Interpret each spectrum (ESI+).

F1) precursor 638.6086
283.2624; 100 C18H35O2+ | 311.2936; 97 C20H39O2+ | 312.2969; 17 | 284.2657; 15 | 638.6052; 6 C40H80NO4+ precursor
Interpretation: Tentative composition C40H80NO4+. (p = 0.85). It comes off at 11.1 min.

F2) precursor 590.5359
255.2309; 100 C16H31O2+ | 227.1997; 25 C14H27O2+ | 283.2620; 16 C18H35O2+
Interpretation: Likely formula C34H68O6 ([M+NH4]+, ion C34H72NO6+). Class: Fatty Acyls. (p = 0.75). It comes off at 11.2 min.
Ranked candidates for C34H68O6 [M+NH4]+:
  CCCCCCCCCCCCCC(=O)OCCOCCOCCOCCOCCCCCCCCCCCC (in silico), p=0.09
  dodecyl 4-[2-[2-(2-dodecoxyethoxy)ethoxy]ethoxy]butanoate, CCCCCCCCCCCCOCCOCCOCCOCCCC(=O)OCCCCCCCCCCCC, p=0.03
  other, p=0.88

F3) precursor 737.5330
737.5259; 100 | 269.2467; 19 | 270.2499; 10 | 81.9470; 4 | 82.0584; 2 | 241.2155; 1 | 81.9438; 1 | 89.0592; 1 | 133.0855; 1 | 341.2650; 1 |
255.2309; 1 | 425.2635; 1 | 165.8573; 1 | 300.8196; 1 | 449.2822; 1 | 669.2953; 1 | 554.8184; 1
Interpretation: Small ions: 133.0855 C6H13O3+, 89.0592 C4H9O2+. It comes off at 11.1 min.

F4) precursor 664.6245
311.2934; 100 C20H39O2+ | 309.2778; 89 C20H37O2+ | 310.2811; 10 | 312.2969; 8
Interpretation: Tentative composition C42H82NO4+. Another ion of the same compound would help confirm this. (p = 0.51). It comes off at 11.4 min.

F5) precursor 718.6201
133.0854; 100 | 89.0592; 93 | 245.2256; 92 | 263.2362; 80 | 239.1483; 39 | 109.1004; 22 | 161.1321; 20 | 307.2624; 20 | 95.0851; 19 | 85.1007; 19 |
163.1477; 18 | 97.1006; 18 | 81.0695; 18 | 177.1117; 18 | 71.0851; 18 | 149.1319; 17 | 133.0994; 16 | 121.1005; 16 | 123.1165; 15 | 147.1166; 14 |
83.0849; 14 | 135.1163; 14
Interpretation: Small ions: 163.1477 C12H19+, 161.1321 C12H17+, 149.1319 C11H17+, 147.1166 C11H15+, 135.1163 C10H15+, 133.0854 C6H13O3+, 123.1165 C9H15+, 121.1005 C9H13+, 109.1004 C8H13+, 97.1006 C7H13+, 95.0851 C7H11+, 89.0592 C4H9O2+, 85.1007 C6H13+, 83.0849 C6H11+, 81.0695 C6H9+, 71.0851 C5H11+. It comes off at 11.2 min.

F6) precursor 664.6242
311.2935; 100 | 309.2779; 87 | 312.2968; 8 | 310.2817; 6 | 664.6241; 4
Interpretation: Ranked ion formulas (unconfirmed): C42H82NO4+ 0.89. Assuming C42H82NO4+: main product ions: 311.2935 C20H39O2+, 309.2779 C20H37O2+. It comes off at 11.1 min.

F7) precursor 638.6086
283.2623; 100 C18H35O2+ | 311.2935; 97 C20H39O2+ | 312.2969; 22 | 284.2656; 19 | 638.6010; 5 C40H80NO4+ precursor
Interpretation: Tentative composition C40H80NO4+. (p = 0.85). It comes off at 11.3 min.

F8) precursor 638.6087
283.2622; 100 C18H35O2+ | 311.2934; 94 C20H39O2+ | 312.2967; 41 | 284.2655; 36 | 638.6040; 4 C40H80NO4+ precursor
Interpretation: Tentative composition C40H80NO4+. (p = 0.85). It comes off at 11.3 min.

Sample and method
Mass spectrometer: LTQ Orbitrap Elite
Run type: pooled QC
Title: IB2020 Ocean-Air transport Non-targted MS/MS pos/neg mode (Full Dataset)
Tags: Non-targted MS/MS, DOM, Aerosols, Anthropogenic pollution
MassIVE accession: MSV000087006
